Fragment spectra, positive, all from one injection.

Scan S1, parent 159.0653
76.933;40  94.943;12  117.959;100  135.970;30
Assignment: Likely inorganic or metal-containing ion. It comes off at 10.2 min.

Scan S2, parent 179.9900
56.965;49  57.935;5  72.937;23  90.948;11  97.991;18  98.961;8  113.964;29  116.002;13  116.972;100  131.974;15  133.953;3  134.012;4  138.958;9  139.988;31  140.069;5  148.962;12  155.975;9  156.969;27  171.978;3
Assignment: Likely inorganic or metal-containing ion. It comes off at 10.2 min.

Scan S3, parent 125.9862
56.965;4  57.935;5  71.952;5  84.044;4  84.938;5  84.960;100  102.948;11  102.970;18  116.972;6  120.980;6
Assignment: Likely inorganic or metal-containing ion. It comes off at 10.2 min.

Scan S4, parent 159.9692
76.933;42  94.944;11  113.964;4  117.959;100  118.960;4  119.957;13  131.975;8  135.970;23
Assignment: Likely inorganic or metal-containing ion. It comes off at 10.2 min.

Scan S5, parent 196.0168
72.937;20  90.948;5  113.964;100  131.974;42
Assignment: Likely inorganic or metal-containing ion. It comes off at 10.2 min.

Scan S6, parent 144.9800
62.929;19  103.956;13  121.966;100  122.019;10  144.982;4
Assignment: Likely inorganic or metal-containing ion. A better scan would help confirm this. It comes off at 10.2 min.

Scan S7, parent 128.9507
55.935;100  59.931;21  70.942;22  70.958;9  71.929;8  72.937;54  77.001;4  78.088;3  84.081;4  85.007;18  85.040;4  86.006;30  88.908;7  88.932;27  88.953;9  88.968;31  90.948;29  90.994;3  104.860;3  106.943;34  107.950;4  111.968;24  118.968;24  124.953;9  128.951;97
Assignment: Likely inorganic or metal-containing ion. It comes off at 10.2 min.

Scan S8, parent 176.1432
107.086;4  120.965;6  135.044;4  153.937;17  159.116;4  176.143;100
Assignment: Ion formula probably C12H18N+. It comes off at 10.2 min.

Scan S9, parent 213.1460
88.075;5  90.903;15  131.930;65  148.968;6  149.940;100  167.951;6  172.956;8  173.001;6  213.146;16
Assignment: Likely inorganic or metal-containing ion. It comes off at 10.3 min.

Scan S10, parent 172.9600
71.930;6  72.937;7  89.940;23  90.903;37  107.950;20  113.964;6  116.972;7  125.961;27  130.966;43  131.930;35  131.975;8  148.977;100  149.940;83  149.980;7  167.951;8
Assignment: Likely inorganic or metal-containing ion. It comes off at 10.3 min.

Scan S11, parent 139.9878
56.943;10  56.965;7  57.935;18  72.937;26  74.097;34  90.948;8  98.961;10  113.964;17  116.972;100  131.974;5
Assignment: Likely inorganic or metal-containing ion. It comes off at 10.3 min.

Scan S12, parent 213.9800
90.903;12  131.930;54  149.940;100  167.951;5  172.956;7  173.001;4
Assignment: Likely inorganic or metal-containing ion. It comes off at 10.3 min.

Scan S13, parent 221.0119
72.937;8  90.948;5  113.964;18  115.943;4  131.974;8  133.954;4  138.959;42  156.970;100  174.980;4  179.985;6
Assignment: Likely inorganic or metal-containing ion. It comes off at 10.3 min.

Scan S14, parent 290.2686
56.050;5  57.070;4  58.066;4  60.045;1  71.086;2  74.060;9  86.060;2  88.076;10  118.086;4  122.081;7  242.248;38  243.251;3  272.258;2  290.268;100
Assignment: [M+H]+ of C16H35NO3; a weak lead is N,N-bis(2-hydroxyethyl)dodecan-1-amine oxide, CCCCCCCCCCCC[N+]([O-])(CCO)CCO or something close to it. It comes off at 10.3 min.
Structure candidates for C16H35NO3 [M+H]+, most likely first: N,N-bis(2-hydroxyethyl)dodecan-1-amine oxide, CCCCCCCCCCCC[N+]([O-])(CCO)CCO, p=0.31 | not listed, p=0.69
Peak assignments: 290.268 C16H36NO3+ precursor | 272.258 C16H34NO2+ | 242.248 C15H32NO+ | 122.081 C4H12NO3+ | 118.086 C5H12NO2+ | 88.076 C4H10NO+ | 86.060 C4H8NO+ | 74.060 C3H8NO+ | 71.086 C5H11+ | 58.066 C3H8N+ | 57.070 C4H9+ | 56.050 C3H6N+

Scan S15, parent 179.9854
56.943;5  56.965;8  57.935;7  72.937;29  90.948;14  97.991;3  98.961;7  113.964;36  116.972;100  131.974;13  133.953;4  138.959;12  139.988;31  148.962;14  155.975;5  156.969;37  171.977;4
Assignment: Reads as iron adduct ion (FeC5H6N3O+). It comes off at 10.3 min.

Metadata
MS platform: Q Exactive
Run type: blank
Method: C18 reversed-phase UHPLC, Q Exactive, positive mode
Project: SEED - Rat Cecum
Tags: SEED, CMI, rat, cecum
